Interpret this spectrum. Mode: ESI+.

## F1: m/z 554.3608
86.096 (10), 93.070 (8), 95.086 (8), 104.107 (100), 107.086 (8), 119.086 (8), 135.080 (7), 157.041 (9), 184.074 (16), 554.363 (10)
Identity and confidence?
Ranked ion formulas (unconfirmed): C30H53NO6P+, score 0.67. If right, neutral C30H52NO6P, [M+H]+. If C30H53NO6P+: assigned ions: 184.074 C5H15NO4P+, 135.080 C9H11O+, 119.086 C9H11+, 107.086 C8H11+, 104.107 C5H14NO+, 95.086 C7H11+, 93.070 C7H9+, 86.096 C5H12N+. RT 9.9 min.

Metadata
Source given for the study: Ocean Environmental Samples
Acquired on: Q Exactive
Method: Q Exactive
Study: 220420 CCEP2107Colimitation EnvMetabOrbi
